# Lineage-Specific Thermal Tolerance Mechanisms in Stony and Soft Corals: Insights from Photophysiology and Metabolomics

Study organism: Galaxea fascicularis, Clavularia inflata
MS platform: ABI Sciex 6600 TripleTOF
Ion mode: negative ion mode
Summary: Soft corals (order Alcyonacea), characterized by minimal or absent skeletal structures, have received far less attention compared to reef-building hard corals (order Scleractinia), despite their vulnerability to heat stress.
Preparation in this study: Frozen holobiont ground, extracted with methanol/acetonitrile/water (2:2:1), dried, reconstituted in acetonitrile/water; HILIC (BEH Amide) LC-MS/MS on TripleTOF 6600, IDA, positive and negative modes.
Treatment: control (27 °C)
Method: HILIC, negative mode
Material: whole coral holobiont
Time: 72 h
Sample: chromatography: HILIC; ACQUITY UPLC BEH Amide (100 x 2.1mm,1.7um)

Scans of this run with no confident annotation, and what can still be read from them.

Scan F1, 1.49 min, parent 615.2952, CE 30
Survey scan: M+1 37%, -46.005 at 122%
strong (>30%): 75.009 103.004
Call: Low-mass fragments fit 103.004 C3H3O4-, 75.009 C2H3O3-.

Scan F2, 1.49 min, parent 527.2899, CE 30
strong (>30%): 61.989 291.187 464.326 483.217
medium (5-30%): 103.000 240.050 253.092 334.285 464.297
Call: Ion formula probably C27H43O10-. This ion alone may not settle the call.

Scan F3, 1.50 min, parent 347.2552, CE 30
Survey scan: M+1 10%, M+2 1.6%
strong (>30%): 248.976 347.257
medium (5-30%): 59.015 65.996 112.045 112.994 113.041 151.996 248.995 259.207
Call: Ion formula probably C22H35O3-. This ion alone may not settle the call.

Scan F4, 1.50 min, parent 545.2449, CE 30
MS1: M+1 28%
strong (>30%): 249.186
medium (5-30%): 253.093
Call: Tentatively the lipid MGMG 18:5 (C27H42O9, [M+Cl]-). This ion alone may not settle the call. Estimated probability 0.51.

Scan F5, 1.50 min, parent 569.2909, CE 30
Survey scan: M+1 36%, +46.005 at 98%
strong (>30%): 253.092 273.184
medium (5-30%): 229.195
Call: Tentatively the lipid MGMG 18:5 (C27H42O9, [M+CH3COO]-). Estimated probability 0.57.

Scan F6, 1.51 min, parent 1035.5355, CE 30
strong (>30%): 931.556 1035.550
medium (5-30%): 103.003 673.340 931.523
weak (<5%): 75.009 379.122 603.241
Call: Low-mass fragments fit 103.003 C3H3O4-, 75.009 C2H3O3-.

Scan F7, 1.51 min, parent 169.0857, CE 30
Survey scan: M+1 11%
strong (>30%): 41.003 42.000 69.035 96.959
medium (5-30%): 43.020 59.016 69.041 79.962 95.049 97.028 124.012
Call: Composition C9H13O3-; not identified further. This scan alone may not settle the call. Much of the strong signal is not assigned to this ion.

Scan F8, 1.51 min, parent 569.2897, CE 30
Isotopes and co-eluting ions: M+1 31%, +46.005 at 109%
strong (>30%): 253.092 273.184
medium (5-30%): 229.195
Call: Tentatively the lipid MGMG 18:5 (C27H42O9, [M+CH3COO]-). Estimated probability 0.57.

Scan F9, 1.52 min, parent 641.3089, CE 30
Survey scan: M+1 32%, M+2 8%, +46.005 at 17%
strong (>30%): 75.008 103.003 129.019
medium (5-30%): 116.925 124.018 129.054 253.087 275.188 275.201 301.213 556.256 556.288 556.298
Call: Low-mass fragments fit 103.003 C3H3O4-, 75.008 C2H3O3-. Candidate ion formulas, none certain: C39H45O8-, score 0.24.

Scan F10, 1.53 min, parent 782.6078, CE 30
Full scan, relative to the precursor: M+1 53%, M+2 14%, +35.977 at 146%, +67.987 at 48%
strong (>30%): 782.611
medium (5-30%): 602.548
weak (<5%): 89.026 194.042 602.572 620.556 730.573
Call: Mass differences fit C6H10O5 to 620.556, C6H12O6 to 602.548. Probably HexCer 39:2;O3, C45H85NO9, as [M-H]-. Estimated probability 0.90.

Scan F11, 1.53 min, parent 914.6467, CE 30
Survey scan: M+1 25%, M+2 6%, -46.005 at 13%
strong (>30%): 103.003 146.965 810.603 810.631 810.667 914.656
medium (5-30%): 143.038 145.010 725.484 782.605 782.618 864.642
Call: Mass differences fit C5H8O4 to 782.605. Low-mass fragments fit 103.003 C3H3O4-.

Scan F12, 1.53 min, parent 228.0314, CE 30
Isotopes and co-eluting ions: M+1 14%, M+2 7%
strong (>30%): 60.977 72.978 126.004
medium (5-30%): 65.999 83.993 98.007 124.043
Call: Composition C9H10NO4S-; not identified further. This scan alone may not settle the call. Much of the strong signal is not assigned to this ion.

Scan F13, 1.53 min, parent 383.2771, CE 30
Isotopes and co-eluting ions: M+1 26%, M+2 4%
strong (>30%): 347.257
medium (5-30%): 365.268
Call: Mass differences fit H2O to 365.268, 2 H2O to 347.257. Likely formula C22H40O5 ([M-H]-, ion C22H39O5-). Estimated probability 0.86.
Candidates for C22H40O5 [M-H]-, with the chance of each: CCCCC(C)CC(O)CCC1C(O)CC(=O)C1CCCCCCC(=O)O (in silico) 0.07 | CCCCC(C)(O)CC=CC1C(O)CC(=O)C1CCCCCCC(O)CO 0.03 | CCCCC(C)(C)C(O)CCC1C(O)CC(=O)C1CCCCCCC(=O)O (in silico) 0.03 | something else 0.87

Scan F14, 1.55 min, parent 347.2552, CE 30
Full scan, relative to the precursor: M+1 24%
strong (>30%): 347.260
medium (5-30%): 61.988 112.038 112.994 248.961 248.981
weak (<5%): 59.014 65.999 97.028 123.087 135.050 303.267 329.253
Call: Mass differences fit CO2 to 303.267. Ion formula probably C22H35O3-. This ion alone may not settle the call.

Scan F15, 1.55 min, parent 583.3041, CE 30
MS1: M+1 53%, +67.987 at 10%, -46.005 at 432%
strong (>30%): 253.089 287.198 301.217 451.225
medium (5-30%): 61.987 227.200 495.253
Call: Candidate ion formulas, none certain: C37H43O6-, score 0.62.

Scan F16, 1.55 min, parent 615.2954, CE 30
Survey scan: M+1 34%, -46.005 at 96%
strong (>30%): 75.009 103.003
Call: Low-mass fragments fit 103.003 C3H3O4-, 75.009 C2H3O3-. Candidate ion formulas, none certain: C34H47O8S-, score 0.09.

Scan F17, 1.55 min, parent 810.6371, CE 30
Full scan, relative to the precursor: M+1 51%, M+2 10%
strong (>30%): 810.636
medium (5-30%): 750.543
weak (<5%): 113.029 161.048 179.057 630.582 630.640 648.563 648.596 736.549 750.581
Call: Mass differences fit C6H12O6 to 630.582. Ion formula probably C47H88NO9-. This scan alone may not settle the call. Estimated probability 0.81.

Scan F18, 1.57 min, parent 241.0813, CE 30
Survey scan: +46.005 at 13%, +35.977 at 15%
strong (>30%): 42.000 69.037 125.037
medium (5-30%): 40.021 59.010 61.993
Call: Composition C10H13N2O5-; not identified further. This scan alone may not settle the call. Much of the strong signal is not assigned to this ion.

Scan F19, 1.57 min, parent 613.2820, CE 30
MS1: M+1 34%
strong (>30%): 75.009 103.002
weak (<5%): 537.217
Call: Low-mass fragments fit 103.002 C3H3O4-, 75.009 C2H3O3-.
